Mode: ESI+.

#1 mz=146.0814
(64.0161, 0.256)
(71.0494, 0.116) = C4H7O+ loss of C2H5NO2
(72.0446, 0.102) = C3H6NO+ loss of C3H6O2
(72.0528, 0.110)
(81.0145, 0.114)
(81.0337, 0.334) = C5H5O+ loss of CH7NO2
(82.0051, 0.100) = C4H2O2+•
(82.0653, 0.217) = C5H8N+ loss of CH2O2 + H2O
(83.0130, 0.110) = C4H3O2+ loss of C2H9NO
(83.0493, 0.243) = C5H7O+ loss of CH5NO2
(84.0445, 0.142) = C4H6NO+ loss of C2H6O2
(84.0809, 0.100) = C5H10N+ loss of CH2O3
(85.0285, 0.119) = C4H5O2+ loss of C2H7NO
(86.0602, 0.241) = C4H8NO+ loss of C2H4O2
(87.0442, 0.080) = C4H7O2+ loss of C2H5NO
(91.0103, 0.103)
(92.0181, 0.158)
(99.0442, 0.256) = C5H7O2+ loss of CH5NO
(100.0475, 0.586)
(100.0758, 0.298) = C5H10NO+ loss of CH2O2
(100.1121, 0.288)
(110.0602, 0.324) = C6H8NO+ loss of 2 H2O
(111.0442, 0.234) = C6H7O2+ loss of H2O + NH3
(118.0654, 0.267)
(128.0425, 0.229)
(128.0709, 0.515) = C6H10NO2+ loss of H2O
(129.0549, 0.264) = C6H9O3+ loss of NH3
(146.0815, 1.000) = C6H12NO3+ precursor
Interpretation: Composition C6H12NO3+; not identified further. Elutes at 6 s.

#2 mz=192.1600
(59.0495, 0.043) = C3H7O+
(96.9157, 0.029)
(98.0964, 0.174) = C6H12N+ loss of C3H10O3
(99.0998, 0.023)
(107.9600, 0.078)
(116.1072, 0.082) = C6H14NO+ loss of C3H8O2
(128.0195, 0.264)
(146.0303, 0.026)
(146.0967, 0.024)
(152.0707, 0.038)
(156.1381, 0.147) = C9H18NO+ loss of 2 H2O
(164.8008, 0.022)
(168.9767, 0.026)
(174.1492, 0.523) = C9H20NO2+ loss of H2O
(175.1526, 0.089)
(192.1599, 1.000) = C9H22NO3+ precursor
Interpretation: [M+H]+ of C9H21NO3, probably Triisopropanolamine, CC(O)CN(CC(C)O)CC(C)O. Likely class: Organonitrogen compounds. Elutes at 7 s.
Candidates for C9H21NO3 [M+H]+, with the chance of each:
- Triisopropanolamine, CC(O)CN(CC(C)O)CC(C)O, p=89%
- other, p=11%

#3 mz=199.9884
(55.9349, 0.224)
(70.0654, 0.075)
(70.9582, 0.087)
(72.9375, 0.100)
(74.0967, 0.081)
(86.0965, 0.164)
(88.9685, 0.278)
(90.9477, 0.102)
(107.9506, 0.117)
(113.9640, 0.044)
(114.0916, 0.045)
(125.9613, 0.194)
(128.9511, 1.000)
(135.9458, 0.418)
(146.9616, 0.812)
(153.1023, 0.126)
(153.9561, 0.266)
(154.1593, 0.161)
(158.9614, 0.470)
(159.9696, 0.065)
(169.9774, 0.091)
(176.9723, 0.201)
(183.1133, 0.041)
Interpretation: Likely inorganic or metal-containing ion. Elutes at 9 s.

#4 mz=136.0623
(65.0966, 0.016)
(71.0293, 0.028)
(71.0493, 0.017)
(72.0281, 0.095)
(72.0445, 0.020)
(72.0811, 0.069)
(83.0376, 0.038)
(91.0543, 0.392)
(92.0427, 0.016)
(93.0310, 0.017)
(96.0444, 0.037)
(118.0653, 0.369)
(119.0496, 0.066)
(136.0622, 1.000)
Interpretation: Ion formula probably C5H6N5+. Elutes at 10 s.

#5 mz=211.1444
(70.0654, 0.351) = C4H8N+
(84.9598, 0.171)
(86.0966, 0.199) = C5H12N+
(88.9526, 0.081)
(98.0604, 0.054) = C5H8NO+
(98.9753, 0.052)
(114.0915, 0.067) = C6H12NO+ loss of C5H7NO
(125.0711, 0.015) = C6H9N2O+ loss of C5H10O
(125.9868, 0.061)
(128.9511, 0.026)
(129.9348, 0.018)
(138.1281, 0.059) = C9H16N+ loss of C2H3NO2
(143.9969, 0.111)
(146.9619, 0.030)
(147.0313, 0.019)
(147.9694, 0.078)
(147.9899, 0.031)
(155.1545, 0.028) = C9H19N2+ loss of C2O2
(159.0653, 0.023)
(170.9851, 0.106)
(171.1130, 0.143) = C8H15N2O2+ loss of C3H4
(183.1497, 0.123) = C10H19N2O+ loss of CO
(195.0770, 0.133)
(195.1233, 0.020)
(211.1445, 1.000) = C11H19N2O2+ precursor
Interpretation: Tentatively Cyclo(proline-leucine), CC(C)CC1NC(=O)C2CCCN2C1=O or a related isomer (C11H18N2O2, [M+H]+). Likely class: Carboxylic acids and derivatives. Elutes at 16 s.
Candidates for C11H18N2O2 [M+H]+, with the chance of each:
- Cyclo(proline-leucine), CC(C)CC1NC(=O)C2CCCN2C1=O, p=58%
- other, p=42%

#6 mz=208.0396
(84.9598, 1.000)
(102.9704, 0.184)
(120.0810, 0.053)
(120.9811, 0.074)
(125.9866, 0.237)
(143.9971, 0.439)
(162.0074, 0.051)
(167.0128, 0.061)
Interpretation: Likely calcium adduct ion: CaC7H10N3O2+. Elutes at 16 s.

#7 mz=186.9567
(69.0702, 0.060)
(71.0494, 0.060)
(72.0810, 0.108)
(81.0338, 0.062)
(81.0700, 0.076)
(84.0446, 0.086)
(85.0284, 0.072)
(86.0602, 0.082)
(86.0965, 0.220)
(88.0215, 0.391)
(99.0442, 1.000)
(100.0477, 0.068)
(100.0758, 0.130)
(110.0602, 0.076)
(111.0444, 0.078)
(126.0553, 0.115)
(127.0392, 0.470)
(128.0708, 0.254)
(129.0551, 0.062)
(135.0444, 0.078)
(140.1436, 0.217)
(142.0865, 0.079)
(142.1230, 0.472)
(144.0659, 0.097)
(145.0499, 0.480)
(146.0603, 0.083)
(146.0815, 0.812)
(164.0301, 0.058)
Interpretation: No confident match or formula. Elutes at 17 s.

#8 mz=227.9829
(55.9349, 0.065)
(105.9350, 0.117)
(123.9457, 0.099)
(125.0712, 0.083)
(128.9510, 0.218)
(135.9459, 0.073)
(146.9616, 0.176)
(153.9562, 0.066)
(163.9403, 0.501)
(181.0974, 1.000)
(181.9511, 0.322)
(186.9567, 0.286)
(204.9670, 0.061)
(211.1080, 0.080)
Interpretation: Likely inorganic or metal-containing ion. Elutes at 17 s.

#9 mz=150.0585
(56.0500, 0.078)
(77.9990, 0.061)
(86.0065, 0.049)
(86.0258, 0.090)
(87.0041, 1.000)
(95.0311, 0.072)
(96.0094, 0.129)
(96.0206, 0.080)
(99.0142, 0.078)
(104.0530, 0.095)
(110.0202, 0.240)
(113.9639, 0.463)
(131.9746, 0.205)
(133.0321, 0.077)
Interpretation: Composition C5H12NO2S+; not identified further. Some main peaks are unassigned, so the spectrum may be mixed. Elutes at 20 s.

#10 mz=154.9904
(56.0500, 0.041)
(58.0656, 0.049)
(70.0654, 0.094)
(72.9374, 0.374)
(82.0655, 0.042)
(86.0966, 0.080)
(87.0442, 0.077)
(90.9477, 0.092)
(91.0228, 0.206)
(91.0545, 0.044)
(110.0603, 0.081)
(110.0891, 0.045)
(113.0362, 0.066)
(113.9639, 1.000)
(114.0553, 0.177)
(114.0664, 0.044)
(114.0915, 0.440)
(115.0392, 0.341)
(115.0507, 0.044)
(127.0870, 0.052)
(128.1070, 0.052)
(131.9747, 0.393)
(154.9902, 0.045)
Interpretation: Likely iron adduct ion: FeC4H7N2O+. Elutes at 22 s.

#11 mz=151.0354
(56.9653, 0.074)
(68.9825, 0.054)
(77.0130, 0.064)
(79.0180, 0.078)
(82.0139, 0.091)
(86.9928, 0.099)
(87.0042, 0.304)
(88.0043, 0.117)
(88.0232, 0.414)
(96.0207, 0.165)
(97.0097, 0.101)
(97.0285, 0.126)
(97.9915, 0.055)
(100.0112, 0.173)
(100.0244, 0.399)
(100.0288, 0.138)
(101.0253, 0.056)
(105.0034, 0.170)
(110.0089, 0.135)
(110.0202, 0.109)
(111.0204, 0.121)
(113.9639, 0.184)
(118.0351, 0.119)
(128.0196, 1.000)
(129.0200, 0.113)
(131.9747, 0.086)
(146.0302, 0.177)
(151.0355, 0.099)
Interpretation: Fragments with one fitting formula: 97.0285 C5H5O2+. Elutes at 23 s.

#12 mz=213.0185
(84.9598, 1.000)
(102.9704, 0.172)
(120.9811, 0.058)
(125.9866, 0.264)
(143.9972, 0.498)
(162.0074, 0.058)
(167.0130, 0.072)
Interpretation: Likely calcium adduct ion: CaC6H9N2O4+. Elutes at 23 s.

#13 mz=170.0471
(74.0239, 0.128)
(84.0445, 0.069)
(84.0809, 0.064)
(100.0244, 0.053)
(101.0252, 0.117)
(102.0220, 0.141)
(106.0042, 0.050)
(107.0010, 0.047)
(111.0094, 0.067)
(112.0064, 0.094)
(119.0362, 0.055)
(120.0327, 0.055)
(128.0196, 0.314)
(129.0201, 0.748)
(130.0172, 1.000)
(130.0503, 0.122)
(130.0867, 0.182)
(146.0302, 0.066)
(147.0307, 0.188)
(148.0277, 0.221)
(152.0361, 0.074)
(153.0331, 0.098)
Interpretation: Fragments with one fitting formula: 130.0503 C5H8NO3+. Elutes at 24 s.

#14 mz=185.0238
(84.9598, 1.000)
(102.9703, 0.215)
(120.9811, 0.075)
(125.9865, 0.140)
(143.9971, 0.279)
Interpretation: Likely calcium adduct ion: CaC5H9N2O3+. Elutes at 24 s.

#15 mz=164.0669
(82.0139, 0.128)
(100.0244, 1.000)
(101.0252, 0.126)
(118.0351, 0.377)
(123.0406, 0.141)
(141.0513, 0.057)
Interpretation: Likely magnesium adduct ion: MgC6H10N3O+. Elutes at 25 s.

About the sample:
Organism or sample type: Staphylococcus aureus
Mass spectrometer: Q Exactive
Study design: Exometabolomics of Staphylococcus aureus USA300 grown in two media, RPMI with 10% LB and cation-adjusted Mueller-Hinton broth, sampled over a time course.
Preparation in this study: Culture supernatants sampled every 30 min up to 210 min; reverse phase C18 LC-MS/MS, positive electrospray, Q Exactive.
Time: 210 min
Material: culture supernatant
Medium: RPMI + 10% LB
Method: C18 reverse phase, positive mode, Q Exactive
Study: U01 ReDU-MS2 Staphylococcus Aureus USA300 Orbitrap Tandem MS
